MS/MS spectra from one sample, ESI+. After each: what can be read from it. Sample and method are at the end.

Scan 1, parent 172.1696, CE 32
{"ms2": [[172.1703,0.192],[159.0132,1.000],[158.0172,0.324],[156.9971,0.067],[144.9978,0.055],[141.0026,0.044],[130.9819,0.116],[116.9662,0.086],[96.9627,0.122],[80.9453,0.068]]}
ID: Composition C10H22NO+; not identified further. This scan alone may not settle the call. Much of the strong signal is not assigned to this ion. The spectrum may be mixed. Retention time: 773 s.

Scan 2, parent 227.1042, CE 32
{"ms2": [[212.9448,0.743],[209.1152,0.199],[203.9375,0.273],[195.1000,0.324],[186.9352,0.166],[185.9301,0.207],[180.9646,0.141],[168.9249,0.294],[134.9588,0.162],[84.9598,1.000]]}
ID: Formula: undetermined. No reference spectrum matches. The spectrum may be mixed. Retention time: 774 s.

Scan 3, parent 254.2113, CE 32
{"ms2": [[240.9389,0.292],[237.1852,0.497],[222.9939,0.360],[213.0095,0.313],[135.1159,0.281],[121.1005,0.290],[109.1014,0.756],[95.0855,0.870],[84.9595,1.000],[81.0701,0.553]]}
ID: Best ion formula, uncertain: C15H28NO2+. Retention time: 774 s.

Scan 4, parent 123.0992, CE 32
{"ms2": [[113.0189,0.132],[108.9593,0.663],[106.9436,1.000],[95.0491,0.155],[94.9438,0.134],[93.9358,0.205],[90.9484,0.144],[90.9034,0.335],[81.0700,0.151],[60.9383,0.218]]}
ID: Formula: undetermined. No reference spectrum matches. The spectrum may be mixed. Retention time: 774 s.

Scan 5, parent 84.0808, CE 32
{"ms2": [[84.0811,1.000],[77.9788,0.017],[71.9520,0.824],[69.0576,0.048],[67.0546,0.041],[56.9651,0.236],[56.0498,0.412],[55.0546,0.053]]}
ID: Best ion formula, uncertain: C5H10N+. The spectrum may be mixed. Retention time: 774 s.

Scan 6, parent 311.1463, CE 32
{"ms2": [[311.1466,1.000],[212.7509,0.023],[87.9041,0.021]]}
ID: Best ion formula, uncertain: C14H24NaO6+. This scan alone may not settle the call. Retention time: 775 s.

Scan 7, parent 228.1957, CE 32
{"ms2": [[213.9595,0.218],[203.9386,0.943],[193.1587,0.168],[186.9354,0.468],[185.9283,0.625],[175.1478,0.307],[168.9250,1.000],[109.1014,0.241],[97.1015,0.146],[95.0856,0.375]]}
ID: Best ion formula, uncertain: C13H26NO2+. The call may need more than this one scan. Much of the strong signal is not assigned to this ion. The spectrum may be mixed. Retention time: 775 s.

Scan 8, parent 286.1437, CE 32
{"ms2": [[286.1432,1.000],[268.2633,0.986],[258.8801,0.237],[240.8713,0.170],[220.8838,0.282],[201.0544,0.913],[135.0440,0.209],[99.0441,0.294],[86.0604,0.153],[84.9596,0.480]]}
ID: Composition C17H20NO3+; not identified further. This scan alone may not settle the call. The spectrum may be mixed. Retention time: 775 s.

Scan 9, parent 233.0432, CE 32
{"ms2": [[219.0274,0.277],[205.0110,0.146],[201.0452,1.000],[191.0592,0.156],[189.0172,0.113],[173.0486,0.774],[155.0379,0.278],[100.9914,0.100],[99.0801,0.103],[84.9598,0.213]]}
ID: Formula: undetermined. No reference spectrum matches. The spectrum may be mixed. Retention time: 775 s.

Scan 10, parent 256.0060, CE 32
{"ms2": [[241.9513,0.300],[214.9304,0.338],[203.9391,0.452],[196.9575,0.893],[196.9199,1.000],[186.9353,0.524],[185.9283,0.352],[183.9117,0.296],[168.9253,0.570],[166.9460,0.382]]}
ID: Reads as inorganic or metal-containing ion. The spectrum may be mixed. Retention time: 775 s.

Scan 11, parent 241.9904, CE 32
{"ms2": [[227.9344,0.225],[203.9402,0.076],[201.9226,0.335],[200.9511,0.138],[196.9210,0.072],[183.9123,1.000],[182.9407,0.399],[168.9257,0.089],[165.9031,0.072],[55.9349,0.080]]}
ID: Reads as inorganic or metal-containing ion. Retention time: 775 s.

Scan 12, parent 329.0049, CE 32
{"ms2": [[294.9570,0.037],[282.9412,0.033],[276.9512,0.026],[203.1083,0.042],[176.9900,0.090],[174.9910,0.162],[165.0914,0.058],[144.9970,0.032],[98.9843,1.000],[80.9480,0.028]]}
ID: Best ion formula, uncertain: C9H19Cl3O4P+. The selected precursor is its M+2 isotope peak. Retention time: 775 s.

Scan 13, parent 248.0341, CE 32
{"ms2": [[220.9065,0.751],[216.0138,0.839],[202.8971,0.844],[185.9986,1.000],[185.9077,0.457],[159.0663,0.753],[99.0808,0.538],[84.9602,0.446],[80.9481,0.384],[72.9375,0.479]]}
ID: Reads as inorganic or metal-containing ion. Retention time: 776 s.

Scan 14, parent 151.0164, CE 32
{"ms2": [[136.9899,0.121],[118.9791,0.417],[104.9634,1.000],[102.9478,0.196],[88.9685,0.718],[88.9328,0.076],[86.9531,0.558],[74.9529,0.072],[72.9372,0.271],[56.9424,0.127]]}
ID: Reads as inorganic or metal-containing ion. The spectrum may be mixed. Retention time: 776 s.

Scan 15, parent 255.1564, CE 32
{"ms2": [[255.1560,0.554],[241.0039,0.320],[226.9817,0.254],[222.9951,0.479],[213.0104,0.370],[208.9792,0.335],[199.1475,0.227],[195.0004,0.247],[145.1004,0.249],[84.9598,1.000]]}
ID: Formula: undetermined. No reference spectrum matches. Retention time: 776 s.

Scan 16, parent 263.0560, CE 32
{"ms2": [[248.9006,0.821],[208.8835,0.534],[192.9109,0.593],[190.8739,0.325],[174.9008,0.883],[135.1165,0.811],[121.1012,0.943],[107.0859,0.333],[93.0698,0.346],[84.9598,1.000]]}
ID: Reads as inorganic or metal-containing ion. This scan alone may not settle the call. The spectrum may be mixed. Retention time: 776 s.

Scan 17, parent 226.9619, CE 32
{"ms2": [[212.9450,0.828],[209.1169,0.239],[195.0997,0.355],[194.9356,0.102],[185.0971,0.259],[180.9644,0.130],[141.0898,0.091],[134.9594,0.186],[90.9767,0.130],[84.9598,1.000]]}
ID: Formula: undetermined. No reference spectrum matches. The spectrum may be mixed. Retention time: 776 s.

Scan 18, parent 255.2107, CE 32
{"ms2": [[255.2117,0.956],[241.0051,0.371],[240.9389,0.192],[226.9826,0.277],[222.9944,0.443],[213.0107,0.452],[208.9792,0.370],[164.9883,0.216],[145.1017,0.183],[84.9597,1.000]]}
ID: Composition C19H27+; not identified further. Another ion of the same compound would help confirm this. Much of the strong signal is not assigned to this ion. The spectrum may be mixed. Retention time: 777 s.

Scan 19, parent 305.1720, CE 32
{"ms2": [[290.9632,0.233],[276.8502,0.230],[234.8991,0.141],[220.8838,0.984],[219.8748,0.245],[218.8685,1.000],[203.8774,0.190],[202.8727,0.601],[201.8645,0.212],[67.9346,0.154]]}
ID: Best ion formula, uncertain: C16H26NaO4+. Another ion of the same compound would help confirm this. The spectrum may be mixed. Retention time: 777 s.

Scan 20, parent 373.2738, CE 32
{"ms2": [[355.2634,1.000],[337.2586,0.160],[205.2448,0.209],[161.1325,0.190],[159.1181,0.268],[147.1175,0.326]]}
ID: Losses from the precursor: H2O to 355.2634. Candidate ion formulas, none certain: C24H37O3+ (score 0.95, explains 59%). Assuming C24H37O3+: assigned ions: 355.2634 C24H35O2+, 161.1325 C12H17+, 147.1175 C11H15+. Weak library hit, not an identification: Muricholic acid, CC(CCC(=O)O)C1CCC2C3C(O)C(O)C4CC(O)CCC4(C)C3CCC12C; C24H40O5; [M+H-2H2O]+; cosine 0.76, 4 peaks. Retention time: 778 s.

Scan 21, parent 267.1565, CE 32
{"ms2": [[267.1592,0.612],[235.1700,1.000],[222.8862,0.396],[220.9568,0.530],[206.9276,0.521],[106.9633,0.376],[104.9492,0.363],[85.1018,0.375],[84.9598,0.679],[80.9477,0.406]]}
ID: Best ion formula, uncertain: C13H24NaO4+. This scan alone may not settle the call. Much of the strong signal is not assigned to this ion. The spectrum may be mixed. Retention time: 778 s.

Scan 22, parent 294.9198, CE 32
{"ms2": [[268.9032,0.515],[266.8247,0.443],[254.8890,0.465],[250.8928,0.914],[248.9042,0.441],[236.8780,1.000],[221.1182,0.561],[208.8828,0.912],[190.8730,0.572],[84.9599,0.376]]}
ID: Reads as inorganic or metal-containing ion. The spectrum may be mixed. Retention time: 778 s.

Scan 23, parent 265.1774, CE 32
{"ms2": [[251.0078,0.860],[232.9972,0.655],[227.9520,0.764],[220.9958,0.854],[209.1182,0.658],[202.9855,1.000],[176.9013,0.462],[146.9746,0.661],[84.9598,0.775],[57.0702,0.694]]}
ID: Best ion formula, uncertain: C20H23+. The selected precursor is its M+2 isotope peak. The spectrum may be mixed. Retention time: 778 s.

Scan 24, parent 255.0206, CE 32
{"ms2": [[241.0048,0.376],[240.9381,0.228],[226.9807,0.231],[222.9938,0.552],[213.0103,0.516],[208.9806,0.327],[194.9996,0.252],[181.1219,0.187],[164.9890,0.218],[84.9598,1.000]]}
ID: Likely calcium adduct ion: CaC6H15O6S+. The spectrum may be mixed. Retention time: 778 s.

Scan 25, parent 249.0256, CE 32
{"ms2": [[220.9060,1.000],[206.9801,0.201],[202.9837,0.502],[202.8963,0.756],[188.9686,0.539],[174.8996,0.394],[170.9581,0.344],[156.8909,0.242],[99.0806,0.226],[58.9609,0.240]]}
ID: Reads as inorganic or metal-containing ion. The spectrum may be mixed. Retention time: 778 s.

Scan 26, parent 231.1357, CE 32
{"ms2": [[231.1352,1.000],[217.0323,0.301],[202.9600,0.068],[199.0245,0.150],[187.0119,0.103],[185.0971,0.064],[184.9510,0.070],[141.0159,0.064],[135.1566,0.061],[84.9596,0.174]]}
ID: Best ion formula, uncertain: C13H20NaO2+. Another ion of the same compound would help confirm this. Retention time: 778 s.

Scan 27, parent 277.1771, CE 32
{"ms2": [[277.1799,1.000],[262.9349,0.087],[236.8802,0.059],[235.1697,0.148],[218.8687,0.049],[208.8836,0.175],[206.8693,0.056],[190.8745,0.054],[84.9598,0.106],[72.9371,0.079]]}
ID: Reads as inorganic or metal-containing ion. The spectrum may be mixed. Retention time: 778 s.

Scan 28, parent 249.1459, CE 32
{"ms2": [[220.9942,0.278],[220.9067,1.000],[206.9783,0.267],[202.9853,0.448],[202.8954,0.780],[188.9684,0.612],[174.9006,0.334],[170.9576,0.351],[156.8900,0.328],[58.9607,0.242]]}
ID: Reads as inorganic or metal-containing ion. The spectrum may be mixed. Retention time: 779 s.

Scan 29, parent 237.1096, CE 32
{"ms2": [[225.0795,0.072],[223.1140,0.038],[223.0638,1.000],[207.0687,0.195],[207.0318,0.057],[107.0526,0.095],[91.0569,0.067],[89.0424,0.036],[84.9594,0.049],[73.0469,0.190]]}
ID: Reads as siloxane background ion. The spectrum may be mixed. Retention time: 779 s.

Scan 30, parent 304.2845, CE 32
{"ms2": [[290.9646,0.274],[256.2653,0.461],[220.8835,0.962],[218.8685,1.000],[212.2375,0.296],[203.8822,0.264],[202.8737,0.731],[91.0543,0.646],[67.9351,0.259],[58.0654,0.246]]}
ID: Small ions: 91.0543 C7H7+, 58.0654 C3H8N+. Formula: undetermined. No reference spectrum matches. The spectrum may be mixed. Retention time: 779 s.

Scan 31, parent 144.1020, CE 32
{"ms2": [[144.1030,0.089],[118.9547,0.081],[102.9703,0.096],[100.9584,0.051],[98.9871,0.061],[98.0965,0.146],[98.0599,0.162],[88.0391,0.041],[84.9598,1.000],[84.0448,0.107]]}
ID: Composition C7H14NO2+; not identified further. Much of the strong signal is not assigned to this ion. Retention time: 779 s.

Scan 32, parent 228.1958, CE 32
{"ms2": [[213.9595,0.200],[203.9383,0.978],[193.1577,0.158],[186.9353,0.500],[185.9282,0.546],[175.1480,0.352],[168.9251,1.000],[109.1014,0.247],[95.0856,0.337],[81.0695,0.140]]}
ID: Best ion formula, uncertain: C13H26NO2+. Another ion of the same compound would help confirm this. Much of the strong signal is not assigned to this ion. The spectrum may be mixed. Retention time: 779 s.

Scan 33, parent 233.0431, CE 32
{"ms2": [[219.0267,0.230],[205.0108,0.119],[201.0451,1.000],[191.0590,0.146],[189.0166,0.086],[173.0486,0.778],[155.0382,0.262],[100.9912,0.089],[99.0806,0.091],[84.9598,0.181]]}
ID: Formula: undetermined. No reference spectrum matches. The spectrum may be mixed. Retention time: 780 s.

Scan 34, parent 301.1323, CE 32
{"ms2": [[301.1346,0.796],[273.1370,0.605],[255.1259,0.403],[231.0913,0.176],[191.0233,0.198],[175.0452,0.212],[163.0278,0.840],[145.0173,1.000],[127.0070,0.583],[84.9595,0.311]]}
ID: Losses from the precursor: CO to 273.1370, CH2O2 to 255.1259. Formula: undetermined. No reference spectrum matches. Retention time: 780 s.

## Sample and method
Species: Homo sapiens
Instrument: Thermo Q Exactive HF-X Orbitrap
Material: NIST SRM 1950 blood plasma
Run type: standard
Run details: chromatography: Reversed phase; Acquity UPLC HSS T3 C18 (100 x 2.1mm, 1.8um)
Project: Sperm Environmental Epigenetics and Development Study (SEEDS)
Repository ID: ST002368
